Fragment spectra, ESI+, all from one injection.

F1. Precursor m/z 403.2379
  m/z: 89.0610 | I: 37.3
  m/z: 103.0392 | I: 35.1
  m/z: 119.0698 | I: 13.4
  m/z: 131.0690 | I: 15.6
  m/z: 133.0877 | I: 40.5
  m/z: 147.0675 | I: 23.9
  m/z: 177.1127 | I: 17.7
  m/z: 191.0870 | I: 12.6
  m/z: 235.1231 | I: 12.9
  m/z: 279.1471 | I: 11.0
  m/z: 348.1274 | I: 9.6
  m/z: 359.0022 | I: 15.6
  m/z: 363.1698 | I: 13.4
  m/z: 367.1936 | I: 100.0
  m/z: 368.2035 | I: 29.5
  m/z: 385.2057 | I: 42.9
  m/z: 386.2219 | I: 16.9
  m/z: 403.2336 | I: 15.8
Reads as metal adduct ion. Confidence 0.55. RT = 2.5 min

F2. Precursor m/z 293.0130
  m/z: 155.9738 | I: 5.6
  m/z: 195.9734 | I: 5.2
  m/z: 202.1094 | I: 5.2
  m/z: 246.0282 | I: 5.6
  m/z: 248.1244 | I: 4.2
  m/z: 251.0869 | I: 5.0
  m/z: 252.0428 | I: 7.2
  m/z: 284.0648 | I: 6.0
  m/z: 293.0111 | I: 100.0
The ion is C9H10N4NaO2S2+. Another ion of the same compound would help confirm this. RT = 2.5 min

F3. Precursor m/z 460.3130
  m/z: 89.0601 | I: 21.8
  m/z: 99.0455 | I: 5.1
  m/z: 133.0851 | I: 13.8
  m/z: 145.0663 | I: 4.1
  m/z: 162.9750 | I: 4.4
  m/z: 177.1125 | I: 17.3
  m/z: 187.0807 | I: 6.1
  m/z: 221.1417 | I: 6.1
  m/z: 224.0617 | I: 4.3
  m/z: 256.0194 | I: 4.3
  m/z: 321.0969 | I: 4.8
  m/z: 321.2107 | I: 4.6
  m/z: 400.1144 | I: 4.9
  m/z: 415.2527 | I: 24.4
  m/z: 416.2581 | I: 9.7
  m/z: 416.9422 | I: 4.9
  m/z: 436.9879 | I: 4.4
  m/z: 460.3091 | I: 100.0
Best ion formula, uncertain: C20H46NO10+. This scan alone may not settle the call. RT = 2.6 min

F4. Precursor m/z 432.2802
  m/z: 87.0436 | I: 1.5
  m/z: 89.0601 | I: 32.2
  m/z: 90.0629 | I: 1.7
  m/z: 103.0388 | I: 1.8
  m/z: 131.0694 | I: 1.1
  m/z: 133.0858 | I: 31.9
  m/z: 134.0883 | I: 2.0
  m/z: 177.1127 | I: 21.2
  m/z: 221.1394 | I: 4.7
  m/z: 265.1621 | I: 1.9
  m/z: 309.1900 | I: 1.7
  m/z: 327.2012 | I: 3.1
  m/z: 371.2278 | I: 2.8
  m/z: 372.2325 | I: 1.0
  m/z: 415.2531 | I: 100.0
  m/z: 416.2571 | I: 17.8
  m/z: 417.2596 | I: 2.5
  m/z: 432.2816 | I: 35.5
Likely Nonaethylene glycol, OCCOCCOCCOCCOCCOCCOCCOCCOCCO (C18H38O10, [M+NH4]+). Likely class: Organooxygen compounds. Confidence 0.87. RT = 2.6 min.
Candidates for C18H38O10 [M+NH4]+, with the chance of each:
Nonaethylene glycol, OCCOCCOCCOCCOCCOCCOCCOCCOCCO (0.87)
other (0.13)
Peak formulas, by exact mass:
m/z 89.0601 C4H9O2+ from *CCOCCO
m/z 133.0858 C6H13O3+ from *CCOCCOCCO
m/z 177.1127 C8H17O4+ from *CCOCCOCCOCCO
m/z 415.2531 C18H39O10+ loss of NH3
m/z 432.2816 C18H42NO10+ (precursor)

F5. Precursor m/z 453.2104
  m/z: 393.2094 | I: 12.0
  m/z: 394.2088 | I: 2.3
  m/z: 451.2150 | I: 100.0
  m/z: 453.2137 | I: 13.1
The ion is C18H38KO10+. Another ion of the same compound would help confirm this. Much of the strong signal is not assigned to this ion. RT = 2.6 min

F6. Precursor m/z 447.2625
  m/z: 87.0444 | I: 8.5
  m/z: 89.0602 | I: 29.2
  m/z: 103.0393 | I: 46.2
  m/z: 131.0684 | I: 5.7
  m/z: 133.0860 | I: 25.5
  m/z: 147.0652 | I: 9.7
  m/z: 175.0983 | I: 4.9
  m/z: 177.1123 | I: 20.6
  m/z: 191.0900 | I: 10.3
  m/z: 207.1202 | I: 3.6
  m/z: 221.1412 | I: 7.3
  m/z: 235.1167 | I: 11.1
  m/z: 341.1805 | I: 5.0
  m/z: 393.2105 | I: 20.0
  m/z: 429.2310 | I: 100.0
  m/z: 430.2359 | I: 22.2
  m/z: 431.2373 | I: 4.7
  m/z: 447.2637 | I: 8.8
Low-mass fragments fit 133.0860 C6H13O3+, 103.0393 C4H7O3+, 89.0602 C4H9O2+, 87.0444 C4H7O2+. Often a marker: 133.0860 (polyethylene glycol unit), 89.0602 (polyethylene glycol unit); isomers are possible. Candidate ion formulas, none certain: C20H39N4O5S+ (score 0.21, explains 88%). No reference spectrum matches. RT = 2.6 min

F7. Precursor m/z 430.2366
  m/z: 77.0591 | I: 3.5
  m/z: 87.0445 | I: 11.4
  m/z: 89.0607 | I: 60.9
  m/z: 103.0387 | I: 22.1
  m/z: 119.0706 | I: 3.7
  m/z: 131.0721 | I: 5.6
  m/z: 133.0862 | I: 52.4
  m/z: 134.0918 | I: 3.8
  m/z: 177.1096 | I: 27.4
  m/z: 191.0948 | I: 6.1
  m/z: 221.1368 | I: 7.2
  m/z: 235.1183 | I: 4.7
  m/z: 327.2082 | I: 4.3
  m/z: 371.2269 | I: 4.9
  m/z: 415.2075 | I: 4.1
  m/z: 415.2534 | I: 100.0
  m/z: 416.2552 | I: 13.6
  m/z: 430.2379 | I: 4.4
Low-mass fragments fit 133.0862 C6H13O3+, 103.0387 C4H7O3+, 87.0445 C4H7O2+. Often a marker: 133.0862 (polyethylene glycol unit); isomers are possible. No formula scored well. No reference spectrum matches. RT = 2.7 min

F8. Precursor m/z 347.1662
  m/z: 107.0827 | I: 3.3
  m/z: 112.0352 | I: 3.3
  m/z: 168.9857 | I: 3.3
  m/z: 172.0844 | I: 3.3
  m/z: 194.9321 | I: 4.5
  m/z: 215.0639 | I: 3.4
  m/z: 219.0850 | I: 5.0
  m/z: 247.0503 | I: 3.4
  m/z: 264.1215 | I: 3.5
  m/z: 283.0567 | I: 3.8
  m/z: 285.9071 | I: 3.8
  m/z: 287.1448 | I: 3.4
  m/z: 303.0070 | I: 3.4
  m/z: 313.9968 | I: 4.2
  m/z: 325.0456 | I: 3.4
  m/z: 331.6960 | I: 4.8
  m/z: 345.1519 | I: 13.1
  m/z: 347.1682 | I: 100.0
Precursor loses C2H4O2 to 287.1448. No formula scored well. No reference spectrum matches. RT = 2.7 min

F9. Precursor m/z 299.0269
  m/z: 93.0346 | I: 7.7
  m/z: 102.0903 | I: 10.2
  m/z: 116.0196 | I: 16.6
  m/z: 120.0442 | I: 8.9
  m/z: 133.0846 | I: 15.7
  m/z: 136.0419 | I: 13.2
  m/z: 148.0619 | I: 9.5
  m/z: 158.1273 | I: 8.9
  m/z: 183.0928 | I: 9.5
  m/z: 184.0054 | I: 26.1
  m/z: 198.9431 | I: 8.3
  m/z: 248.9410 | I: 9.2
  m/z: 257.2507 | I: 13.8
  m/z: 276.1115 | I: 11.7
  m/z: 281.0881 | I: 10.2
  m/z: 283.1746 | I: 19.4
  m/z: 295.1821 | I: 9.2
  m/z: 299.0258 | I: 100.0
Best ion formula, uncertain: C10H11N4O3S2+. This scan alone may not settle the call. RT = 2.7 min

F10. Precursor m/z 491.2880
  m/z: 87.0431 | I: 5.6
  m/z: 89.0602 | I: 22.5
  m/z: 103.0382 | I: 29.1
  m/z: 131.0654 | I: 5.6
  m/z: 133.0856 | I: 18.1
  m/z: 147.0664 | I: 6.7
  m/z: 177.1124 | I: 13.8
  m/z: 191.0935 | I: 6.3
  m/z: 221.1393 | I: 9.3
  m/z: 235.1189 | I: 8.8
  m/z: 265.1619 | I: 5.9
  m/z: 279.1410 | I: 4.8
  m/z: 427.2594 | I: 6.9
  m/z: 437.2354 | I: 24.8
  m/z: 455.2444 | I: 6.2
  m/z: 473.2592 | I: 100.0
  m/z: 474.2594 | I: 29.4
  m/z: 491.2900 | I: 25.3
Precursor loses NH3 to 474.2594. Low-mass fragments fit 103.0382 C4H7O3+, 89.0602 C4H9O2+, 87.0431 C4H7O2+. Often a marker: 89.0602 (polyethylene glycol unit); isomers are possible. No formula scored well. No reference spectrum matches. RT = 2.8 min

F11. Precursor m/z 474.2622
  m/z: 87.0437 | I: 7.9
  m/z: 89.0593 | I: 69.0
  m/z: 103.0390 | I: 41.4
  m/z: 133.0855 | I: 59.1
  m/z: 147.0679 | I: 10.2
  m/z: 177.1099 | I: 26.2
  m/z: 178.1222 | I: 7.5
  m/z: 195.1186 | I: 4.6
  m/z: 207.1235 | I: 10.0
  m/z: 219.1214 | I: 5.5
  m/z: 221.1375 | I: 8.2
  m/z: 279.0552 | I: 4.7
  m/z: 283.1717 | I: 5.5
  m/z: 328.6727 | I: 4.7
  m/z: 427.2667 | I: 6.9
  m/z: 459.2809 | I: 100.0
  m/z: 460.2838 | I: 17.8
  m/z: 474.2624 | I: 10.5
Low-mass fragments fit 103.0390 C4H7O3+, 89.0593 C4H9O2+, 87.0437 C4H7O2+. Often a marker: 89.0593 (polyethylene glycol unit); isomers are possible. No formula scored well. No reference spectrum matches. RT = 2.8 min

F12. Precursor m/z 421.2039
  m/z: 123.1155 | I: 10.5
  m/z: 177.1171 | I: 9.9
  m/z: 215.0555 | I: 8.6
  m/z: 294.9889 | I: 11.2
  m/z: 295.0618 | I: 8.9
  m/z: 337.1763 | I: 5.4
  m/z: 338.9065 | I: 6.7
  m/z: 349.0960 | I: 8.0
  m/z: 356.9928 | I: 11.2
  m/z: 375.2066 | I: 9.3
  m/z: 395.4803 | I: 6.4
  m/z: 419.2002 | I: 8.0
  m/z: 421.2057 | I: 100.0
The ion is C17H34NaO10+. Another ion of the same compound would help confirm this. RT = 2.8 min

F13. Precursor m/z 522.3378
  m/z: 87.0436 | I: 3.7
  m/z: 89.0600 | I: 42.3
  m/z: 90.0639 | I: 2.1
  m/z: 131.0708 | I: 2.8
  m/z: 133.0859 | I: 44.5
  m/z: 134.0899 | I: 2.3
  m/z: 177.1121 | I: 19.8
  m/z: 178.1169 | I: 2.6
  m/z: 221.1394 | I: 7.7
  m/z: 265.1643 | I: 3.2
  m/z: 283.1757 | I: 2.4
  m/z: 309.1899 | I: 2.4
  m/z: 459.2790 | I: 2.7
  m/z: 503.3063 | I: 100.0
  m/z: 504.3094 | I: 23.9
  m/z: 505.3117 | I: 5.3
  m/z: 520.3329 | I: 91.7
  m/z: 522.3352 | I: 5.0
Low-mass fragments fit 133.0859 C6H13O3+, 89.0600 C4H9O2+. Often a marker: 133.0859 (polyethylene glycol unit), 89.0600 (polyethylene glycol unit); isomers are possible. No formula scored well. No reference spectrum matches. RT = 2.8 min

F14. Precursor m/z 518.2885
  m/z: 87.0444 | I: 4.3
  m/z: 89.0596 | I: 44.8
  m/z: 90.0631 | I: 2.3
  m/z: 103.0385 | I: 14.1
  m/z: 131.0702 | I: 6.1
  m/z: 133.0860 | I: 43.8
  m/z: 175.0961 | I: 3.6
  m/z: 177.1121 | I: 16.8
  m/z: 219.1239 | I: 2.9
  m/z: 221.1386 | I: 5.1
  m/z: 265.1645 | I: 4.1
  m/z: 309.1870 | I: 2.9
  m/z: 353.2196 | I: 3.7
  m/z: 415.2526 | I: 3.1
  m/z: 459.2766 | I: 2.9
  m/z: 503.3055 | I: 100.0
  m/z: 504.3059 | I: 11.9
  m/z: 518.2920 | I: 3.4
Low-mass fragments fit 133.0860 C6H13O3+, 103.0385 C4H7O3+, 89.0596 C4H9O2+. Often a marker: 133.0860 (polyethylene glycol unit), 89.0596 (polyethylene glycol unit); isomers are possible. No formula scored well. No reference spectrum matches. RT = 2.9 min

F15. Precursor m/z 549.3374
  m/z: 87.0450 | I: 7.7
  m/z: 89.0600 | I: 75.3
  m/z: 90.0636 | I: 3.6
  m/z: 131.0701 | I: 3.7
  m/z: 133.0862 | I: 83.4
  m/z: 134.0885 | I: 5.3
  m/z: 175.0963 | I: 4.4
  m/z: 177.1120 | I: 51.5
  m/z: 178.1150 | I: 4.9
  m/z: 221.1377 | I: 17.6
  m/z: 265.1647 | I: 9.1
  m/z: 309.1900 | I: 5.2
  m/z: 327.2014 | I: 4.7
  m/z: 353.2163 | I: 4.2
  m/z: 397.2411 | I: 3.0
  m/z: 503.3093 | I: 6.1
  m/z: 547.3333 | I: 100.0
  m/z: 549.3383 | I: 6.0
Low-mass fragments fit 133.0862 C6H13O3+, 89.0600 C4H9O2+. Often a marker: 133.0862 (polyethylene glycol unit), 89.0600 (polyethylene glycol unit); isomers are possible. No formula scored well. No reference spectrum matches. RT = 2.9 min

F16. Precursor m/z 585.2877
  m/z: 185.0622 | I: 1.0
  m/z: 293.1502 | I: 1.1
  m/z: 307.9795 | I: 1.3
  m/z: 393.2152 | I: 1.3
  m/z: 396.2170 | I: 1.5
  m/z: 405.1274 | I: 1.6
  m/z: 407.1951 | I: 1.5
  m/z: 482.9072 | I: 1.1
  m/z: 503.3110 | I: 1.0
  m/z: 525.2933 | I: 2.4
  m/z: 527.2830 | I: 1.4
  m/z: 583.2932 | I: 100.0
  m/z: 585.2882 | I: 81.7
Best ion formula, uncertain: C24H50KO13+. This scan alone may not settle the call. RT = 2.9 min

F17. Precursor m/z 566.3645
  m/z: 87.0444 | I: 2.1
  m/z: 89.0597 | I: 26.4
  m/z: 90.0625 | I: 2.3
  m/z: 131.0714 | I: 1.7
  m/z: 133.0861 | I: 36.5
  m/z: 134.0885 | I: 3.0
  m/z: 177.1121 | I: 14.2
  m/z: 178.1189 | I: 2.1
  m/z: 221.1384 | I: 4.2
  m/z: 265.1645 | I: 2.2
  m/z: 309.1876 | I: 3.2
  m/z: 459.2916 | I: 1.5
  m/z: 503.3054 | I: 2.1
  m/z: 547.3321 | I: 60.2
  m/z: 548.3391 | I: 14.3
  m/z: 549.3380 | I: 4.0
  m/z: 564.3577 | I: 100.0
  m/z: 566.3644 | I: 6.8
Low-mass fragments fit 133.0861 C6H13O3+, 89.0597 C4H9O2+. Often a marker: 133.0861 (polyethylene glycol unit), 89.0597 (polyethylene glycol unit); isomers are possible. No formula scored well. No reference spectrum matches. RT = 2.9 min

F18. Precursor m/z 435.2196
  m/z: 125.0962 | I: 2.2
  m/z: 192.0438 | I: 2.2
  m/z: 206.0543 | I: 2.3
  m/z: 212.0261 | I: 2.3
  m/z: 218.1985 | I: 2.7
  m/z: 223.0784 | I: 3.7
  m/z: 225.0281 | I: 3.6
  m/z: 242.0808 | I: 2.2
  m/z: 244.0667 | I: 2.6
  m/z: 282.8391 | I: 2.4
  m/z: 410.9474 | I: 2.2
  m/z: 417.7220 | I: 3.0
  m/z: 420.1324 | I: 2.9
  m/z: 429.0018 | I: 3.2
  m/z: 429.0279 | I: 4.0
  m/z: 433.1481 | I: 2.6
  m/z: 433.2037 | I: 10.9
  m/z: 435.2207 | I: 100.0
Best ion formula, uncertain: C18H36NaO10+. Another ion of the same compound would help confirm this. RT = 2.9 min

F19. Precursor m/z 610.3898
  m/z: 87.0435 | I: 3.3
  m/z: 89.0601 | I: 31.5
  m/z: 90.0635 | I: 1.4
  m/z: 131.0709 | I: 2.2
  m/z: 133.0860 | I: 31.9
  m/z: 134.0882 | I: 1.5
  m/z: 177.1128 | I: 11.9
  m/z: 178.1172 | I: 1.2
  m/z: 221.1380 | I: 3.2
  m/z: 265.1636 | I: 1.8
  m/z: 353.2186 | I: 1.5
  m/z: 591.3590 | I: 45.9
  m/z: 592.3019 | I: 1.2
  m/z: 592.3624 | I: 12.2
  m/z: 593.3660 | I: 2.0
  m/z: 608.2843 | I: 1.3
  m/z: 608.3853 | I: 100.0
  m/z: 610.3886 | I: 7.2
Low-mass fragments fit 133.0860 C6H13O3+, 89.0601 C4H9O2+. Often a marker: 133.0860 (polyethylene glycol unit), 89.0601 (polyethylene glycol unit); isomers are possible. No formula scored well. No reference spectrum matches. RT = 3.0 min

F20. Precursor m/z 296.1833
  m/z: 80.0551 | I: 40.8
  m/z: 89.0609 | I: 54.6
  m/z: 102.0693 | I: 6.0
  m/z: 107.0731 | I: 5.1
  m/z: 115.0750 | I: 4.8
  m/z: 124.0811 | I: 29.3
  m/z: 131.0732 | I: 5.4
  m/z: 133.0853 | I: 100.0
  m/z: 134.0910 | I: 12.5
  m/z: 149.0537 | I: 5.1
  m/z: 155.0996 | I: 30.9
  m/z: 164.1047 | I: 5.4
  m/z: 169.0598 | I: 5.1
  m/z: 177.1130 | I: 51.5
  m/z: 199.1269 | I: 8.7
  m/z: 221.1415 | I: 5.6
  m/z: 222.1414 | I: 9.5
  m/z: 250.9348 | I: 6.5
Best ion formula, uncertain: C16H26NO4+. This scan alone may not settle the call. RT = 3.0 min

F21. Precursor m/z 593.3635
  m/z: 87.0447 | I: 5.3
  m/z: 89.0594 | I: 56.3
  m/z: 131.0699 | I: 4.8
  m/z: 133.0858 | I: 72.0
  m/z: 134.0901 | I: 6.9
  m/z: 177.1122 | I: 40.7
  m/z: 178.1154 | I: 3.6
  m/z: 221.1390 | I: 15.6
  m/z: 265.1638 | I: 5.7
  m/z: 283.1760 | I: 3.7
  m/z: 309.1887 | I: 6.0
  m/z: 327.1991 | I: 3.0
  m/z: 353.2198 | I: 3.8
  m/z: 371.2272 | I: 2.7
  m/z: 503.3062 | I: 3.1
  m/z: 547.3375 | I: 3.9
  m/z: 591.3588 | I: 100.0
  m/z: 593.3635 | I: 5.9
Low-mass fragments fit 89.0594 C4H9O2+, 87.0447 C4H7O2+. Often a marker: 89.0594 (polyethylene glycol unit); isomers are possible. No formula scored well. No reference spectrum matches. RT = 3.0 min

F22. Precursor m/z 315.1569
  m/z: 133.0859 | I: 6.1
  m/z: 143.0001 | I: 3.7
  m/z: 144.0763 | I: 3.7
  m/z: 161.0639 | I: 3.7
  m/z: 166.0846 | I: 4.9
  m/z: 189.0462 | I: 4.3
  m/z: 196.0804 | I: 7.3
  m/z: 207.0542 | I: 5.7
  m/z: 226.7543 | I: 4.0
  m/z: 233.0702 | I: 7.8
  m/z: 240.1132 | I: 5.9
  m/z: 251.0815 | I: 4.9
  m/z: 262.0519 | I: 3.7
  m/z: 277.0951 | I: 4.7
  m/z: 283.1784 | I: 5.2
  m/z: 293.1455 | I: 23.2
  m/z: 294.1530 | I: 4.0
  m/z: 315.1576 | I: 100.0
Best ion formula, uncertain: C19H23O4+. This scan alone may not settle the call. RT = 3.0 min

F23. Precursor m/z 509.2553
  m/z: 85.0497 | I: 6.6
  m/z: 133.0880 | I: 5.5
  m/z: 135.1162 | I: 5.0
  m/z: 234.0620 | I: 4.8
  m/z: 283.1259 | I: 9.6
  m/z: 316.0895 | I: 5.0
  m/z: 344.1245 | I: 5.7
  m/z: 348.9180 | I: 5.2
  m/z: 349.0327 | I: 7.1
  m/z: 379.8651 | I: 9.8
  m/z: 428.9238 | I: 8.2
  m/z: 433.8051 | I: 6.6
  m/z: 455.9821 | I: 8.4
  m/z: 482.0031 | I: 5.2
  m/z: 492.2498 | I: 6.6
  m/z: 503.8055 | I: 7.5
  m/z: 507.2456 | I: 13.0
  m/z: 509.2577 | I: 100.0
Best ion formula, uncertain: C21H42NaO12+. Another ion of the same compound would help confirm this. RT = 3.0 min

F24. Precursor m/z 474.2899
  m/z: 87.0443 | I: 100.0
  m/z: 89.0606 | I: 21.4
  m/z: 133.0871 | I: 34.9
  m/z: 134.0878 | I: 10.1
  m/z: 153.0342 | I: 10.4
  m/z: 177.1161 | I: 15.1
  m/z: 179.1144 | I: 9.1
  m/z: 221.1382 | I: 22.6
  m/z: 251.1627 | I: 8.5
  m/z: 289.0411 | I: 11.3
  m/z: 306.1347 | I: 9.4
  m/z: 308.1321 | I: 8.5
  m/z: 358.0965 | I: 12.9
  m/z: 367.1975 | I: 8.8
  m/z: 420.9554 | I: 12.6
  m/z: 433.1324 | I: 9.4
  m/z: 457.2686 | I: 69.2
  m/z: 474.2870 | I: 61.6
Best ion formula, uncertain: C20H44NO11+. Another ion of the same compound would help confirm this. RT = 3.0 min

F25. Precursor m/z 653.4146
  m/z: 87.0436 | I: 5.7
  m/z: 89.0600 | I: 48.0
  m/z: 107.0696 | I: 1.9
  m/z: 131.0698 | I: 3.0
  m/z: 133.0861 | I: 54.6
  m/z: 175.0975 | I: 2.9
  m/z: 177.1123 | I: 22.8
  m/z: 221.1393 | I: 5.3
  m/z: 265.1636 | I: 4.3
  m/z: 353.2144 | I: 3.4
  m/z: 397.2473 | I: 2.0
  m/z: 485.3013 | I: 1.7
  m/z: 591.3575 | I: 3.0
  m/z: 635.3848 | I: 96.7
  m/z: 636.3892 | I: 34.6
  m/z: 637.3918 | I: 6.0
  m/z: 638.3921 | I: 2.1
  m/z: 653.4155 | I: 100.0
Low-mass fragments fit 133.0861 C6H13O3+, 89.0600 C4H9O2+, 87.0436 C4H7O2+. Often a marker: 133.0861 (polyethylene glycol unit), 89.0600 (polyethylene glycol unit); isomers are possible. No formula scored well. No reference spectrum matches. RT = 3.1 min

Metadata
Species: Homo sapiens
Instrument: maXis
Study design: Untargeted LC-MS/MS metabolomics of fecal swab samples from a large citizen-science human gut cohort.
Clinical group: healthy
Extract: 90% ethanol, resuspended in 50% methanol
Material: feces
Project: AmericanGut3K dataset
